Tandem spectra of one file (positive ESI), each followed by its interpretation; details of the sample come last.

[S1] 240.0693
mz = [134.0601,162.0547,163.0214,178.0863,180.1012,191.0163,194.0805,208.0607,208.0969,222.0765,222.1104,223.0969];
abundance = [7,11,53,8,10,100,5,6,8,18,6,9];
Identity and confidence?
Best ion formula, uncertain: C11H14NO3S+. Retention time: 4.9 min.

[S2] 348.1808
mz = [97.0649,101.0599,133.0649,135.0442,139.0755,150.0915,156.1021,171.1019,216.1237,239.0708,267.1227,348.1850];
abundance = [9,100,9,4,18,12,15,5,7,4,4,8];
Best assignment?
Assigned ions: 139.0755 C8H11O2+, 101.0599 C5H9O2+. Ion C19H26NO5+, likely [M+H]+ of C19H25NO5; structure open. Retention time: 8.2 min.

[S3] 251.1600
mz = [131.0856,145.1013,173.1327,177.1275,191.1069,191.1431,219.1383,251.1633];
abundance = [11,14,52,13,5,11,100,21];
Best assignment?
Unassigned. Retention time: 7.4 min.

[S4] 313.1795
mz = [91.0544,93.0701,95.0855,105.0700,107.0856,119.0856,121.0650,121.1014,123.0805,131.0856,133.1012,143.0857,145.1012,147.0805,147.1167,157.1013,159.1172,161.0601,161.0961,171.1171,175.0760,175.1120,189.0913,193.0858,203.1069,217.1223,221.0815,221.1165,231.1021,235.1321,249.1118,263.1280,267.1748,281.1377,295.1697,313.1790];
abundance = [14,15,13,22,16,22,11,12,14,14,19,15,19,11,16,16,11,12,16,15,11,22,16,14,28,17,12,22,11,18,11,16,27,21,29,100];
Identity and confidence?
Losses from the precursor: H2O to 295.1697, CH2O2 to 267.1748, C6H6 to 235.1321. Best ion formula, uncertain: C20H25O3+. Retention time: 8.4 min.

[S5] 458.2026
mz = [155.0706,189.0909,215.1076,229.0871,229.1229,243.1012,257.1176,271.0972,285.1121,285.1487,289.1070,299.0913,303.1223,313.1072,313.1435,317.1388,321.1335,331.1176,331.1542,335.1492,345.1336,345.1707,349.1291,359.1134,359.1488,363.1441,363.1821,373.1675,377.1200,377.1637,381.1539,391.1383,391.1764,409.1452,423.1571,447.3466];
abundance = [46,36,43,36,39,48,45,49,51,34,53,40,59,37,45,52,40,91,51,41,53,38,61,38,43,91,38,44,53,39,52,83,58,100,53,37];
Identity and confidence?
Fragment formulas: 391.1383 C20H23O8+, 363.1441 C19H23O7+, 349.1291 C18H21O7+, 345.1336 C19H21O6+, 331.1176 C18H19O6+, 317.1388 C18H21O5+. Ion C21H32NO10+, likely [M+NH4]+ of C21H28O10; structure open. Retention time: 7.4 min.

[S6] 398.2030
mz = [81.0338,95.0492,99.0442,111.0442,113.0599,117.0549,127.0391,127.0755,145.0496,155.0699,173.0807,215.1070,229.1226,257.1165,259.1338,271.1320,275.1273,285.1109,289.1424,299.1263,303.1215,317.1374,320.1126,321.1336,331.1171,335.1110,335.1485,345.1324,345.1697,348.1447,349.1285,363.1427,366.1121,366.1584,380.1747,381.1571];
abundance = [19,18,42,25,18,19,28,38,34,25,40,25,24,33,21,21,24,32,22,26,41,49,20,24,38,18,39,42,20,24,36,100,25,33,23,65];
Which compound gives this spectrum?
Fragments with one fitting formula: 145.0496 C6H9O4+, 127.0755 C7H11O2+, 127.0391 C6H7O3+, 117.0549 C5H9O3+, 113.0599 C6H9O2+, 111.0442 C6H7O2+, 99.0442 C5H7O2+, 81.0338 C5H5O+. Retention time: 5.2 min.

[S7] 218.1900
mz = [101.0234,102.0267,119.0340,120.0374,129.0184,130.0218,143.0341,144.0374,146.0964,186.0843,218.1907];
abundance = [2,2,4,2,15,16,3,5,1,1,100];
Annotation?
Not annotated. Retention time: 7.2 min.

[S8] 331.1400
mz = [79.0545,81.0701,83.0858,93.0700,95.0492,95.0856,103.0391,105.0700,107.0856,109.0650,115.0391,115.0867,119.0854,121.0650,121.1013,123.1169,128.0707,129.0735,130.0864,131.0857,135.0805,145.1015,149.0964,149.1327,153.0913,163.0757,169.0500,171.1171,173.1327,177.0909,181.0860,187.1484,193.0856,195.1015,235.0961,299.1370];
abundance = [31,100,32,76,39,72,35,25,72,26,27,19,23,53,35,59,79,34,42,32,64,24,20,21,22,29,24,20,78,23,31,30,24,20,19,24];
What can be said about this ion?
Fragments with one fitting formula: 173.1327 C13H17+, 135.0805 C9H11O+, 128.0707 C6H10NO2+, 123.1169 C9H15+, 107.0856 C8H11+, 95.0856 C7H11+, 93.0700 C7H9+, 81.0701 C6H9+. Formula candidates: C16H19N4O4+, score 0.23. Retention time: 4.9 min.

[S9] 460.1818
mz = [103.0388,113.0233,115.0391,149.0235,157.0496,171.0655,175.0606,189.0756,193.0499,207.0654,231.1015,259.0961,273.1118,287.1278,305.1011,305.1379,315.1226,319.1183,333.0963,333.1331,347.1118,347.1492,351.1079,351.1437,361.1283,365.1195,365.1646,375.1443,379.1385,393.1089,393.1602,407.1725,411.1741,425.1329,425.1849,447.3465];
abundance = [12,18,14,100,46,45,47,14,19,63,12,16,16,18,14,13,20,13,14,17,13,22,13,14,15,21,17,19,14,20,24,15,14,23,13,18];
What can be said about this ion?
Best ion formula, uncertain: C20H30NO11+. This spectrum alone may not be enough to confirm it. Retention time: 6.2 min.

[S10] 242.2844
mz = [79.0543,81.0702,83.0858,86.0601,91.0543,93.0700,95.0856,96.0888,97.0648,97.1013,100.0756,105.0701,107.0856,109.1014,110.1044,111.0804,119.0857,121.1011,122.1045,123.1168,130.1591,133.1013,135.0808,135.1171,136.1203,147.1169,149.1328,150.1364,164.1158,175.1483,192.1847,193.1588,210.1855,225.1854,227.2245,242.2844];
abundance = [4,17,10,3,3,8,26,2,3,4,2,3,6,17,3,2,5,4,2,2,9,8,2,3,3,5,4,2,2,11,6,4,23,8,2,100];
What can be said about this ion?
Best ion formula, uncertain: C16H36N+. Retention time: 9.3 min.

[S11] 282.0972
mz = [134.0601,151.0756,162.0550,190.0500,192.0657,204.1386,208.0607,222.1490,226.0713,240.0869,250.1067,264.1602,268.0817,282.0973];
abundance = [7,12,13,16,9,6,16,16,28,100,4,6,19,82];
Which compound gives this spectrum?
Losses from the precursor: C2H2O to 240.0869. Formula candidates: C13H16NO6+, score 0.68. If right, neutral C13H15NO6, [M+H]+. Assuming C13H16NO6+: assigned ions: 268.0817 C12H14NO6+, 240.0869 C11H14NO5+, 226.0713 C10H12NO5+, 208.0607 C10H10NO4+, 190.0500 C10H8NO3+, 162.0550 C9H8NO2+. Retention time: 6.2 min.

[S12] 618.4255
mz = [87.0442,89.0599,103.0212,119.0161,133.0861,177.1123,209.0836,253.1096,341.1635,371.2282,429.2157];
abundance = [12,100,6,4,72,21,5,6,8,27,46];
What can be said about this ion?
Fragments with one fitting formula: 133.0861 C6H13O3+, 89.0599 C4H9O2+, 87.0442 C4H7O2+. Commonly read as 133.0861 (polyethylene glycol unit), 89.0599 (polyethylene glycol unit), though other structures fit. Retention time: 9.0 min.

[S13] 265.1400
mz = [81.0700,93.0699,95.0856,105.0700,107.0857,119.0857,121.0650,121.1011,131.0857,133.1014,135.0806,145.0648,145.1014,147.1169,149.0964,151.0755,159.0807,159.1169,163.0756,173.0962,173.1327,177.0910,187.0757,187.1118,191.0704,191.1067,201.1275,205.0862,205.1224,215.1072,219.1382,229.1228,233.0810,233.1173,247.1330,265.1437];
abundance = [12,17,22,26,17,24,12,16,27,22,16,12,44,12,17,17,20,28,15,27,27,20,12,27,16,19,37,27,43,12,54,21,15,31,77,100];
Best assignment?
Fragments with one fitting formula: 121.1011 C9H13+, 107.0857 C8H11+, 95.0856 C7H11+, 93.0699 C7H9+, 81.0700 C6H9+. Retention time: 7.5 min.

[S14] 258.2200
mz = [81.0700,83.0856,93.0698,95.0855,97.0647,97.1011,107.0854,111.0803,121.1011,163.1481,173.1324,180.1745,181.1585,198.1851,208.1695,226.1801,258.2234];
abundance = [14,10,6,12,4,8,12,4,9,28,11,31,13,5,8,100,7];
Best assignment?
Fragments with one fitting formula: 173.1324 C13H17+, 163.1481 C12H19+, 121.1011 C9H13+, 107.0854 C8H11+, 97.1011 C7H13+, 95.0855 C7H11+, 83.0856 C6H11+, 81.0700 C6H9+. Retention time: 9.1 min.

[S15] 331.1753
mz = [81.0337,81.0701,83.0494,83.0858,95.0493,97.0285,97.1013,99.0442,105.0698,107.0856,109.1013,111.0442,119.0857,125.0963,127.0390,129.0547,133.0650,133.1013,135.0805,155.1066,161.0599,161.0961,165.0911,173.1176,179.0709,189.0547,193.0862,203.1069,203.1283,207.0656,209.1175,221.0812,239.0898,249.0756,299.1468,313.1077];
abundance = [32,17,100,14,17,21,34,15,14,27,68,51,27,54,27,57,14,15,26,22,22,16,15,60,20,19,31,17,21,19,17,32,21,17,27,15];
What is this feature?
Fragment formulas: 173.1176 C9H17O3+, 109.1013 C8H13+, 83.0494 C5H7O+. Best ion formula, uncertain: C16H27O7+. Retention time: 6.6 min.

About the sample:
Source given for the study: environmental samples
MS platform: Q Exactive
Setting: coral reef, Moorea
Material: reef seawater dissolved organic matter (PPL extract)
Extract: solid-phase extraction (PPL)
Study: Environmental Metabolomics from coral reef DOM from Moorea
